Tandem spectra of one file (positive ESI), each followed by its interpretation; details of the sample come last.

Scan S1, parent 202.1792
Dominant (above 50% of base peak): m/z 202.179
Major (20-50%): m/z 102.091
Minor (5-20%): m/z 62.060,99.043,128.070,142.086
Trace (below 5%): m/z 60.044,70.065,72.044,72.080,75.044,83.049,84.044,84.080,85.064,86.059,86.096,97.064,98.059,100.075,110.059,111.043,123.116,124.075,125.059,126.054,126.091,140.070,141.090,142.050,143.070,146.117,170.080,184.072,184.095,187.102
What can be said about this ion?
[M+H]+ of C11H23NO2, probably 4-Hydroxy-1-(2-hydroxyethyl)-2,2,6,6-tetramethylpiperidine, CC1(C)CC(O)CC(C)(C)N1CCO. Confidence 0.75. RT = 42 s.
Annotated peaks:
- 60.044 C2H6NO+ loss of C9H18O
- 62.060 C2H8NO+ loss of C9H16O
- 70.065 C4H8N+ loss of C7H16O2
- 72.044 C3H6NO+ loss of C8H18O
- 75.044 C3H7O2+ loss of C8H17N
- 83.049 C5H7O+ loss of C6H17NO
- 84.044 C4H6NO+ loss of C7H18O
- 84.080 C5H10N+ tetrahydropyridinium (piperidine type)
- 85.064 C5H9O+ loss of C6H15NO
- 86.059 C4H8NO+ loss of C7H16O
- 86.096 C5H12N+ loss of C6H12O2
- 97.064 C6H9O+ loss of C5H15NO
- 98.059 C5H8NO+ loss of C6H16O
- 99.043 C5H7O2+ loss of C6H17N
- 100.075 C5H10NO+ loss of C6H14O
- 102.091 C5H12NO+ loss of C6H12O
- 123.116 C9H15+ loss of C2H9NO2
- 146.117 C7H16NO2+ loss of C4H8
- 202.179 C11H24NO2+ (precursor)
Chance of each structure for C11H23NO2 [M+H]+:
- 75% 4-Hydroxy-1-(2-hydroxyethyl)-2,2,6,6-tetramethylpiperidine, CC1(C)CC(O)CC(C)(C)N1CCO
- 25% not listed

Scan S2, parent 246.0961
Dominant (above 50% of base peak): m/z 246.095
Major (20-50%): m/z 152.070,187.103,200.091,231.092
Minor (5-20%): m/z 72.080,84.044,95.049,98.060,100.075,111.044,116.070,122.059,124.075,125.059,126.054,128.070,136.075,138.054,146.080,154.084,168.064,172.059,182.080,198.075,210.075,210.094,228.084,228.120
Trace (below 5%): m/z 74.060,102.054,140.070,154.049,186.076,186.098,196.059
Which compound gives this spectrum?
Ion C10H16NO6+, likely [M+H]+ of C10H15NO6; structure open. Confidence 0.80. RT = 43 s.
Annotated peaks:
- 72.080 C4H10N+ loss of C6H6O6
- 74.060 C3H8NO+ loss of C7H8O5
- 84.044 C4H6NO+ loss of C6H10O5
- 95.049 C6H7O+ loss of C4H9NO5
- 98.060 C5H8NO+ loss of C5H8O5
- 100.075 C5H10NO+ loss of C5H6O5
- 102.054 C4H8NO2+ loss of C6H8O4
- 111.044 C6H7O2+ loss of C4H9NO4
- 116.070 C5H10NO2+ loss of C5H6O4
- 122.059 C7H8NO+ loss of C3H8O5
- 124.075 C7H10NO+ loss of C3H6O5
- 125.059 C7H9O2+ loss of C3H7NO4
- 126.054 C6H8NO2+ loss of C4H8O4
- 128.070 C6H10NO2+ loss of C4H6O4
- 136.075 C8H10NO+ loss of C2H6O5
- 138.054 C7H8NO2+ loss of C3H8O4
- 140.070 C7H10NO2+ loss of C3H6O4
- 146.080 C6H12NO3+ loss of C4H4O3
- 152.070 C8H10NO2+ loss of C2H6O4
- 154.049 C7H8NO3+ loss of C3H8O3
- 168.064 C8H10NO3+ loss of C2H6O3
- 172.059 C7H10NO4+ loss of C3H6O2
- 182.080 C9H12NO3+ loss of CH2O2 + H2O
- 186.076 C8H12NO4+ loss of C2H4O2
- 196.059 C9H10NO4+ loss of CH6O2
- 198.075 C9H12NO4+ loss of CH4O2
- 200.091 C9H14NO4+ loss of CH2O2
- 210.075 C10H12NO4+ loss of 2 H2O
- 246.095 C10H16NO6+ (precursor)

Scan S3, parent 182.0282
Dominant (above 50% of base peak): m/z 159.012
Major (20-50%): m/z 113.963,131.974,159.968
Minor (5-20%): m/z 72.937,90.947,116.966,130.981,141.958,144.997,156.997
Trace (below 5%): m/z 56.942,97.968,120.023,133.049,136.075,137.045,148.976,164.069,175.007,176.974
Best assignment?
Reads as inorganic or metal-containing ion. This scan alone may not settle the call. Confidence 0.78. RT = 48 s

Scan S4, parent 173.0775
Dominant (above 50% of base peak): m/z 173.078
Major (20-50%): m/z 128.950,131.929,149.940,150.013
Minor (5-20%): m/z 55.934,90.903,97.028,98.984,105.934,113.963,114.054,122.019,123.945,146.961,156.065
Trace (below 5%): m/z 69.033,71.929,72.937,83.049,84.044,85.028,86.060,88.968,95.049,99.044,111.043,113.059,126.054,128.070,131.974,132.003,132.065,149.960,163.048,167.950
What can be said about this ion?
Best ion formula, uncertain: C6H14NaO4+. Much of the strong signal is not assigned to this ion. RT = 45 s

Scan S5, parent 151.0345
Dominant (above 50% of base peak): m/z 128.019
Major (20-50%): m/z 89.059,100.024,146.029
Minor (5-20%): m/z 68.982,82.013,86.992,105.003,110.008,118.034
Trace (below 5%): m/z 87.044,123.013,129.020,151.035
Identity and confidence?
Probably not a sample metabolite as such: magnesium adduct ion, MgC5H7N2O2+. This scan alone may not settle the call. Confidence 0.77. RT = 45 s

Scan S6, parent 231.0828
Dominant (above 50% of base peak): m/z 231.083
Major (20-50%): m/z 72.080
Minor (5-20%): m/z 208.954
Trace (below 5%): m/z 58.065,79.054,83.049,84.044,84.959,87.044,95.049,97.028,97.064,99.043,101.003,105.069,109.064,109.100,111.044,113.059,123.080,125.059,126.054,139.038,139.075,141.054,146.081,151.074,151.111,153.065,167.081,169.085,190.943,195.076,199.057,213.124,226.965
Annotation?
Best ion formula, uncertain: C8H16NaO6+. RT = 44 s

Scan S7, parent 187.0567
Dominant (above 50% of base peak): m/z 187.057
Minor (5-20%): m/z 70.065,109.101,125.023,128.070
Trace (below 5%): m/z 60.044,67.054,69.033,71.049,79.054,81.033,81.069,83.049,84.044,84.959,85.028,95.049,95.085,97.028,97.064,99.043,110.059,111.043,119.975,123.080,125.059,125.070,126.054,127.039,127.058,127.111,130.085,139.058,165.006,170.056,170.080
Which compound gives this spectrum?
Small ions: 110.059 C6H8NO+, 84.044 C4H6NO+, 71.049 C4H7O+. Often a marker: 84.044 (glutamate or glutamine fragment); isomers are possible. RT = 43 s

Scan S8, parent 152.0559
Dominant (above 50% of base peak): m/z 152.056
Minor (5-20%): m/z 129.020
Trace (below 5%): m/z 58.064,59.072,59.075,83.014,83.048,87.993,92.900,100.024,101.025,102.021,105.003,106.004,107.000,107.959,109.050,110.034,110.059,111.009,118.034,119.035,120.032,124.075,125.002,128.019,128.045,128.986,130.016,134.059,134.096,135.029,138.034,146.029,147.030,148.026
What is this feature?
Composition C5H6N5O+; not identified further. RT = 49 s

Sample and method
Source given for the study: environmental samples
Material: algae extract 45% in marine DOM
Extract: PPL solid-phase extraction
Method: laboratory 30
Study: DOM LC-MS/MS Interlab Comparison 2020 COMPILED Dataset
